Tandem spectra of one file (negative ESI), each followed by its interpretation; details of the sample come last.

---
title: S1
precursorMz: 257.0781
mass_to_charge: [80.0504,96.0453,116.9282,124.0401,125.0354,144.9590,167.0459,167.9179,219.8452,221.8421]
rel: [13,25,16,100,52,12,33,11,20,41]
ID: Tentatively 5-Methyluridine, Cc1cn(C2OC(CO)C(O)C2O)c(=O)[nH]c1=O or a related isomer (C10H14N2O6, [M-H]-). Estimated probability 0.52. CE 30.
Assigned peaks: m/z 167.0459 C7H7N2O3-; m/z 125.0354 C5H5N2O2-; m/z 124.0401 C6H6NO2-; m/z 96.0453 C5H6NO-; m/z 80.0504 C5H6N-
Candidates for C10H14N2O6 [M-H]-, with the chance of each: 5-Methyluridine, Cc1cn(C2OC(CO)C(O)C2O)c(=O)[nH]c1=O 0.45; Cc1cc(=O)[nH]c(=O)n1C1OC(CO)C(O)C1O 0.09; 5-methyl-1-(3,4,5-trihydroxyoxan-2-yl)pyrimidine-2,4-dione, Cc1cn(C2OCC(O)C(O)C2O)c(=O)[nH]c1=O 0.09; Cc1cn(C2(O)CC(O)C(CO)O2)c(=O)[nH]c1=O 0.04; Cc1cn(C2(O)COC(CO)C2O)c(=O)[nH]c1=O 0.03; none of these 0.30

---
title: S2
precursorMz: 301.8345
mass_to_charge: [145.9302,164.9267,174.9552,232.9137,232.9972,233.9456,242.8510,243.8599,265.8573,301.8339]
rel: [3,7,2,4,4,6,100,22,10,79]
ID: Likely inorganic or metal-containing ion. Estimated probability 0.80. CE 10.

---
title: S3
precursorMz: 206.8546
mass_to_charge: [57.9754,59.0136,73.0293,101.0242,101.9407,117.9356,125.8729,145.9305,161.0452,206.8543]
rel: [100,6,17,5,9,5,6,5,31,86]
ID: Likely inorganic or metal-containing ion. Estimated probability 0.80. CE 20.

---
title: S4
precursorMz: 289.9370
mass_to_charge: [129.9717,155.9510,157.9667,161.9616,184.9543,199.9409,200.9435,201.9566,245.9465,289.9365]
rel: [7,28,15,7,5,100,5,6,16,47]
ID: Likely inorganic or metal-containing ion. A better scan would help confirm this. Estimated probability 0.78. CE 10.

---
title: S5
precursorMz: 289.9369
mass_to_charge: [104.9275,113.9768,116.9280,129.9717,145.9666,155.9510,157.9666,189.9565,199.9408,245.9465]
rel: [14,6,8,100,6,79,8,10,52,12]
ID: Likely inorganic or metal-containing ion. Estimated probability 0.80. CE 25.

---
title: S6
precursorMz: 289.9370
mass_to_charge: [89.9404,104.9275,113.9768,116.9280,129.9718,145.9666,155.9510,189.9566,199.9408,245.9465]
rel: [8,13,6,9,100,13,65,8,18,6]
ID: Likely inorganic or metal-containing ion. Estimated probability 0.80. CE 30.

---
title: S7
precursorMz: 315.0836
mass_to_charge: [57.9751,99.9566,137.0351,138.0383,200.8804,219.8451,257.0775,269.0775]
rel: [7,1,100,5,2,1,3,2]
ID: Tentative composition C12H15N2O8-. Estimated probability 0.73. CE 20.
Assigned peaks: m/z 137.0351 C6H5N2O2-

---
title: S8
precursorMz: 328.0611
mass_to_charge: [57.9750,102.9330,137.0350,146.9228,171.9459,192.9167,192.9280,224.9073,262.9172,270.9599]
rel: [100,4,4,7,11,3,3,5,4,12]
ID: Likely inorganic or metal-containing ion. Estimated probability 0.80. CE 20.

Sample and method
Organism listed for the study: Homo sapiens
Project: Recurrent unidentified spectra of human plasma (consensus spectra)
